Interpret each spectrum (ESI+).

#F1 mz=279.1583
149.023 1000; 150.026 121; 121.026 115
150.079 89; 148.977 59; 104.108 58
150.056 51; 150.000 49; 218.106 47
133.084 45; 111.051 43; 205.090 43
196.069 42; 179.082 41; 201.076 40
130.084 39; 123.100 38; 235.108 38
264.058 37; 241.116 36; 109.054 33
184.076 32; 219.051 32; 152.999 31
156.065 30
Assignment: C16H23O4+; most likely C16H22O4 as [M+H]+. No structure assigned. Likely class: Benzene and substituted derivatives. Retention 0.5 min.
Peaks:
  149.023 C8H5O3+
Chance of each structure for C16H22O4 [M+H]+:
  Dibutyl phthalate, CCCCOC(=O)c1ccccc1C(=O)OCCCC (0.28)
  Diisobutyl phthalate, CC(C)COC(=O)c1ccccc1C(=O)OCC(C)C (0.07)
  something else (0.65)

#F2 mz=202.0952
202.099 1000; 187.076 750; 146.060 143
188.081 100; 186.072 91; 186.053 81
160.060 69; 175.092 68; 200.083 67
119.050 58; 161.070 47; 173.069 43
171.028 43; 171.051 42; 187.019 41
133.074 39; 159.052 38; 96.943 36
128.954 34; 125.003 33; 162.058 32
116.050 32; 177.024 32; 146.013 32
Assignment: Tentative composition C11H12N3O+. A better scan would help confirm this. Retention 2.7 min.
Peaks:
  202.099 precursor
  161.070 C9H9N2O+
  146.060 C9H8NO+
  119.050 C8H7O+
  116.050 C8H6N+

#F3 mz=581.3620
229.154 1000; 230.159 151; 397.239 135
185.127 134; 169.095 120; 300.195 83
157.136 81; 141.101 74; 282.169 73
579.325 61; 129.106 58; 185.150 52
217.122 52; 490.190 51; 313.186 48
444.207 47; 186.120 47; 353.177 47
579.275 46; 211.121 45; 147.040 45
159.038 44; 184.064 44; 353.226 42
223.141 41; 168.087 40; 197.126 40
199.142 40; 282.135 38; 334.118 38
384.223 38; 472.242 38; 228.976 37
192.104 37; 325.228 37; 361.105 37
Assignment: C28H49N6O7+; most likely C28H48N6O7 as [M+H]+. No structure assigned. A better scan would help confirm this. Retention 3.3 min.
Peaks:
  353.226 C15H33N2O7+
  353.177 C11H25N6O7+
  229.154 C11H21N2O3+
  223.141 C7H19N4O4+
  185.150 C7H17N6+

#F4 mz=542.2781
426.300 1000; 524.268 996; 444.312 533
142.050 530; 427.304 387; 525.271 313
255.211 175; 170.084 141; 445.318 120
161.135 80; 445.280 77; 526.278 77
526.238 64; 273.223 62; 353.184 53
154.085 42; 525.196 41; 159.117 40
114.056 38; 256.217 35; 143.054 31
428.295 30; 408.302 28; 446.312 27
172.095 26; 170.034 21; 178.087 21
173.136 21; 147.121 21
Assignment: C27H44NO8S+; most likely C27H43NO8S as [M+H]+. No structure assigned. Likely class: Steroids and steroid derivatives. Retention 3.4 min.
Peaks:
  524.268 C27H42NO7S+
  445.280 C23H41O8+
  444.312 C27H42NO4+
  255.211 C19H27+
  161.135 C9H21S+
  154.085 C8H12NO2+
  142.050 C6H8NO3+

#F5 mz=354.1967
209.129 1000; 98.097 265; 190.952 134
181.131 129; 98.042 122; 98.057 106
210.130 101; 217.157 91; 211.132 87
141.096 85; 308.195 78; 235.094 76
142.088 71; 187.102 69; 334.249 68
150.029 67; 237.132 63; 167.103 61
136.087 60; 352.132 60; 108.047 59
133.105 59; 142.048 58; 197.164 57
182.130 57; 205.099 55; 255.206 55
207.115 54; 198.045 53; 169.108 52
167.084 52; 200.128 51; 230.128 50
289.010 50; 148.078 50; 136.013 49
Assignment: Tentative composition C15H29N3NaO5+. This ion alone may not settle the call. Retention 3.5 min.
Peaks:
  308.195 C14H27N3NaO3+
  235.094 C11H16NaO4+
  230.128 C13H16N3O+
  217.157 C13H22NaO+
  182.130 C9H16N3O+
  181.131 C8H18N2NaO+
  142.048 C4H9NNaO3+
  136.087 C7H10N3+
  98.097 C6H12N+
  98.057 C3H9NNaO+

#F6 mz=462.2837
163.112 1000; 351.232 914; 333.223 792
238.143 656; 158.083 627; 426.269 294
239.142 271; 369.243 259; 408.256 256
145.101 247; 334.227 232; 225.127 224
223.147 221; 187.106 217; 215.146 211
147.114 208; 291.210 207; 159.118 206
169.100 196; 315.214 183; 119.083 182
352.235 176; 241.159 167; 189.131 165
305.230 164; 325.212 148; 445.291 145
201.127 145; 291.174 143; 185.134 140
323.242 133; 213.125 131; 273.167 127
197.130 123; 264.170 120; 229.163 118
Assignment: Tentative composition C26H40NO6+. Retention 3.6 min.
Peaks:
  426.269 C26H36NO4+
  408.256 C26H34NO3+
  369.243 C24H33O3+
  351.232 C24H31O2+
  333.223 C24H29O+
  323.242 C16H35O6+
  315.214 C24H27+
  305.230 C23H29+
  241.159 C17H21O+
  239.142 C17H19O+
  238.143 C13H20NO3+
  225.127 C16H17O+
  223.147 C17H19+
  201.127 C14H17O+
  185.134 C14H17+
  169.100 C13H13+
  163.112 C11H15O+
  159.118 C12H15+
  158.083 C7H12NO3+
  145.101 C11H13+

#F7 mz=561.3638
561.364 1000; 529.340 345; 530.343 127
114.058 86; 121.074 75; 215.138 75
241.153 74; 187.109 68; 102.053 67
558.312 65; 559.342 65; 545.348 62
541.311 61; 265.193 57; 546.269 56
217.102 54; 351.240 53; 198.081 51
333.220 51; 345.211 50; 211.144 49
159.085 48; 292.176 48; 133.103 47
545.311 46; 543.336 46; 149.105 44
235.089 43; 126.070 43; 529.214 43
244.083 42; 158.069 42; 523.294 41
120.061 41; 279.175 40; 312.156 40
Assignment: Mass differences fit CH4O to 529.340. Low-mass fragments fit 102.053 C4H8NO2+. Retention 3.6 min.

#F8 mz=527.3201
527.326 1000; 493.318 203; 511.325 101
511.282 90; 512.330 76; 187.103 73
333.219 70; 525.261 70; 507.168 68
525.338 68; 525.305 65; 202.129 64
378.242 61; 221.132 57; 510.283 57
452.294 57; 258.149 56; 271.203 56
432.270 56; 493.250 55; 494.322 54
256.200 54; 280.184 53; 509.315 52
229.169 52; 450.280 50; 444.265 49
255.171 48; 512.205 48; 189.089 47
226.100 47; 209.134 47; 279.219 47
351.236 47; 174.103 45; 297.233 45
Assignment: Mass differences fit H2O to 509.315, C2H5NO2 to 452.294. Retention 3.6 min.

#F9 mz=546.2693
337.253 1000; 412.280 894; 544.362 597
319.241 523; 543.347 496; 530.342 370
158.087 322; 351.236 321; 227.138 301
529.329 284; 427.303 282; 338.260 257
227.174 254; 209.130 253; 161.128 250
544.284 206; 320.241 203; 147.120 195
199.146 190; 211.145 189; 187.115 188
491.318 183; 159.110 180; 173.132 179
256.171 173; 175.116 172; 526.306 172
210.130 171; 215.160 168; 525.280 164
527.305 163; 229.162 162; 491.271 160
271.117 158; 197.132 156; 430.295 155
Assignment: Tentative composition C26H44NO9S+. Likely class: Steroids and steroid derivatives. Retention 3.6 min.
Peaks:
  491.271 C24H43O8S+
  430.295 C23H44NO4S+
  427.303 C24H43O6+
  319.241 C24H31+
  256.171 C17H22NO+
  229.162 C13H25OS+
  210.130 C12H20NS+
  197.132 C15H17+
  187.115 C10H19OS+
  175.116 C9H19OS+
  173.132 C13H17+
  147.120 C8H19S+
Chance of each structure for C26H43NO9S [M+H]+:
  CC(CCC(=O)NCC(=O)O)C1CCC2C3C(OS(=O)(=O)O)CC4CC(O)CCC4(C)C3CC(O)C12C (0.23)
  CC(CCC(=O)NCC(=O)O)C1CCC2C3C(O)CC4CC(OS(=O)(=O)O)CCC4(C)C3CC(O)C12C (0.06)
  Cholane glycine derivative, CC(CCC(=O)NCC(=O)O)C1CCC2C3C(O)CC4CC(O)CCC4(C)C3CC(OS(=O)(=O)O)C12C (0.04)
  something else (0.67)

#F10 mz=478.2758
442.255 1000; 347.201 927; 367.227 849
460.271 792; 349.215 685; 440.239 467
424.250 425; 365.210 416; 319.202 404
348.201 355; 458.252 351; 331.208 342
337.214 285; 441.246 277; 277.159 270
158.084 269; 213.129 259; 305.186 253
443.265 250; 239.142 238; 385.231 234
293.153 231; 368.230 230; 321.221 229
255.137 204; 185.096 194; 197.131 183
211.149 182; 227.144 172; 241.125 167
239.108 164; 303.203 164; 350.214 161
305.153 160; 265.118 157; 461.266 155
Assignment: Tentative composition C26H40NO7+. Retention 3.6 min.
Peaks:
  460.271 C26H38NO6+
  442.255 C26H36NO5+
  424.250 C26H34NO4+
  367.227 C24H31O3+
  365.210 C24H29O3+
  349.215 C24H29O2+
  348.201 C16H30NO7+
  347.201 C24H27O2+
  337.214 C23H29O2+
  331.208 C24H27O+
  321.221 C23H29O+
  255.137 C17H19O2+
  241.125 C16H17O2+
  239.142 C17H19O+
  239.108 C16H15O2+
  227.144 C16H19O+
  213.129 C15H17O+
  211.149 C16H19+
  185.096 C13H13O+

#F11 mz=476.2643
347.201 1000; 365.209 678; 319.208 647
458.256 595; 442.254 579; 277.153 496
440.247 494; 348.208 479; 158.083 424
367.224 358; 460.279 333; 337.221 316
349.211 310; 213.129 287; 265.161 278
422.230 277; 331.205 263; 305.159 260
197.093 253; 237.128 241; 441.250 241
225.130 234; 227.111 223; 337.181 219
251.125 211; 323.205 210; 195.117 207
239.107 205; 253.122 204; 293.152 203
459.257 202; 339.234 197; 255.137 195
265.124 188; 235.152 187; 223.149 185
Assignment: Mass differences fit H2O to 458.256, 2 H2O to 440.247. Retention 3.7 min.

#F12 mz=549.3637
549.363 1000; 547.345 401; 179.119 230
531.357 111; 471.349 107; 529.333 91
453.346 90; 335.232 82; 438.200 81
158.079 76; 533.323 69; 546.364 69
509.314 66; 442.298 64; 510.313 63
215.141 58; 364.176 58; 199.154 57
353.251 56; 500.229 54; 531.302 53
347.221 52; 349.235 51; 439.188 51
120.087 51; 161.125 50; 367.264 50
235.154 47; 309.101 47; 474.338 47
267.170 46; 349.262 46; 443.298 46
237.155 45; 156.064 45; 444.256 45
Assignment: Mass differences fit H2O to 531.357, C2H5NO2 to 474.338. Retention 3.8 min.

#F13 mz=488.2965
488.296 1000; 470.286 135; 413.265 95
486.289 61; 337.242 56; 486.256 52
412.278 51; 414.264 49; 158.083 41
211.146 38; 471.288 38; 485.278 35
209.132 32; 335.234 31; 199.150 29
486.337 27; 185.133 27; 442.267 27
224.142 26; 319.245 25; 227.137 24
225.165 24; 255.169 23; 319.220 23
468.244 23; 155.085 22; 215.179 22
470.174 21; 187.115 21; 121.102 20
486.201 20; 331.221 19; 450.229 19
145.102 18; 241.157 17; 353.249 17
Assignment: Tentative composition C26H43NNaO6+. Likely class: Steroids and steroid derivatives. Retention 4.1 min.
Peaks:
  488.296 precursor
  470.286 C26H41NNaO5+
  413.265 C24H38NaO4+
  225.165 C17H21+
  199.150 C15H19+
  185.133 C14H17+
  145.102 C11H13+
  121.102 C9H13+

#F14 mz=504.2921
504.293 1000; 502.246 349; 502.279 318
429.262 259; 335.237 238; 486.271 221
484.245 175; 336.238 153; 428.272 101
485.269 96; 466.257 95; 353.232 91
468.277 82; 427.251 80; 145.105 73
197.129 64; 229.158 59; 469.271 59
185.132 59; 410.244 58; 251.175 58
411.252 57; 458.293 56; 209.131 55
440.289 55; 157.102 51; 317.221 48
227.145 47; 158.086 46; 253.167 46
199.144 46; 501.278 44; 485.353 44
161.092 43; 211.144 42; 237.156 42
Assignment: Tentative composition C26H43NNaO7+. A better scan would help confirm this. Retention 4.1 min.
Peaks:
  504.293 precursor
  458.293 C25H41NNaO5+
  429.262 C24H38NaO5+
  427.251 C26H35O5+
  336.238 C16H34NO6+
  253.167 C11H25O6+
  227.145 C16H19O+
  161.092 C9H14NaO+
  157.102 C12H13+

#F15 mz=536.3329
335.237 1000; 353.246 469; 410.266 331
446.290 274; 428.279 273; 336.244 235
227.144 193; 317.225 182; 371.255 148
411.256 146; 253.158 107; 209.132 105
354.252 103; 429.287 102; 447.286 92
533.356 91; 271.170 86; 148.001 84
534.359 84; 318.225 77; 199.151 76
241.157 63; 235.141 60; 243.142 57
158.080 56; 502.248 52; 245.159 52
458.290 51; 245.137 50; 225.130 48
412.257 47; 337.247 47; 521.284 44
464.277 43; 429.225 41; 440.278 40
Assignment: Candidate ion formulas, none certain: C26H51NO8P+ (89% of fragment height); C33H46NO5+ (90% of fragment height). Retention 4.1 min.

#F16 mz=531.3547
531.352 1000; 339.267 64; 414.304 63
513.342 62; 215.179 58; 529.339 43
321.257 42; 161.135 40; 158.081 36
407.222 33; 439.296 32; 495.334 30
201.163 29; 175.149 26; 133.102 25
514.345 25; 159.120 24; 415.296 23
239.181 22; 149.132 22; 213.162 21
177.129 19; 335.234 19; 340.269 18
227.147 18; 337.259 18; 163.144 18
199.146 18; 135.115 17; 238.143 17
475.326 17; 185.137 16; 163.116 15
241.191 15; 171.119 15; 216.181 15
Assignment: Candidate ion formulas, none certain: C27H52N2O6P+ (87% of fragment height). Mass differences fit 2 H2O to 495.334. Low-mass fragments fit 133.102 C10H13+. Retention 4.2 min.

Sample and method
Source given for the study: animalia
Mass spectrometer: maXis
Preparation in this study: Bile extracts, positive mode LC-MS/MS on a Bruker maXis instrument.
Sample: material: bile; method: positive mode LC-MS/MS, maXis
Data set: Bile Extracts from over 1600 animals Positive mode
Keywords: Bile Acids, Animals, Bile Salts
